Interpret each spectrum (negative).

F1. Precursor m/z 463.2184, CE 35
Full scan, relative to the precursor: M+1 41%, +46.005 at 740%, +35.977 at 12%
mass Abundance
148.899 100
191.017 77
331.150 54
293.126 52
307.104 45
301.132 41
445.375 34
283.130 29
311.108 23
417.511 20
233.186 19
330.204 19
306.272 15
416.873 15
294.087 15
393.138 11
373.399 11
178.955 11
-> Best ion formula, uncertain: C21H35O11-. This scan alone may not settle the call. Some main peaks are unassigned, so the spectrum may be mixed. Retention 2489 s.

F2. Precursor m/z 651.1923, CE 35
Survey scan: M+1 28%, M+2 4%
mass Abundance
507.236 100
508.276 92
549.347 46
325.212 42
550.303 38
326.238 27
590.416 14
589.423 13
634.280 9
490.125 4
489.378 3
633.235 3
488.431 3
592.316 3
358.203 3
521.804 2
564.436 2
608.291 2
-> Best ion formula, uncertain: C30H35O16-. This scan alone may not settle the call. Some main peaks are unassigned, so the spectrum may be mixed. Retention 2494 s.

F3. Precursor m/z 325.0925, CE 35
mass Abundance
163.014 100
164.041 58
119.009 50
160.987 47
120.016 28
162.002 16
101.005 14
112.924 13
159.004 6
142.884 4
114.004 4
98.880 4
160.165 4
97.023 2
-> Best ion formula, uncertain: C15H17O8-. This scan alone may not settle the call. Some main peaks are unassigned, so the spectrum may be mixed. Retention 2495 s.

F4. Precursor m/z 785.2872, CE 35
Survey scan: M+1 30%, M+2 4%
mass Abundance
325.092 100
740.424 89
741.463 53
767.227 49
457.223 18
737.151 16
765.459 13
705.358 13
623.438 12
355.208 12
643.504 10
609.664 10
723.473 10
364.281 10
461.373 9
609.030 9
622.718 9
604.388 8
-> Best ion formula, uncertain: C36H49O19-. Some main peaks are unassigned, so the spectrum may be mixed. Retention 2501 s.

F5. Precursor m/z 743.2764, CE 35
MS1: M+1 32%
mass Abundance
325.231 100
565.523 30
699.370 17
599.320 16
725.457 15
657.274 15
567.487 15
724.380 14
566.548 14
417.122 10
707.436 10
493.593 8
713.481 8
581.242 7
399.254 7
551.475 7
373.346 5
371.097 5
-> Best ion formula, uncertain: C34H47O18-. This scan alone may not settle the call. Some main peaks are unassigned, so the spectrum may be mixed. Retention 2501 s.

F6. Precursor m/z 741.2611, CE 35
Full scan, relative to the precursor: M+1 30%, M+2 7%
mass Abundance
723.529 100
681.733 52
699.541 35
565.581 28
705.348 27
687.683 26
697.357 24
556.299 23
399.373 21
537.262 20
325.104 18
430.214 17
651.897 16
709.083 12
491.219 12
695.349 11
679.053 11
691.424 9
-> Best ion formula, uncertain: C34H45O18-. This scan alone may not settle the call. Some main peaks are unassigned, so the spectrum may be mixed. Retention 2504 s.

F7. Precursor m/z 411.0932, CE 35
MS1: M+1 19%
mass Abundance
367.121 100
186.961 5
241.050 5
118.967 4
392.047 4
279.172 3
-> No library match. Formula candidates: C19H23O6S2- (score 0.13, explains 54%). Retention 2519 s.

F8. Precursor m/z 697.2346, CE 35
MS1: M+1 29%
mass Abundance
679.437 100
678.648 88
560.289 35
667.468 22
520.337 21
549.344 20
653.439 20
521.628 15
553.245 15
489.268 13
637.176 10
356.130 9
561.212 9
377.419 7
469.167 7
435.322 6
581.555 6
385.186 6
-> Best ion formula, uncertain: C32H41O17-. Some main peaks are unassigned, so the spectrum may be mixed. Retention 2524 s.

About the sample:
Listed for the study as a whole: Petroselinum crispum, blank sample
Mass spectrometer: LTQ-FT (Thermo Fisher Scientific)
This injection: organism: Petroselinum crispum; tissue: shoot; treatment: cultivation shelf grown; cultivar: Paramount
Study: LC-MS analysis of parsley
Accession: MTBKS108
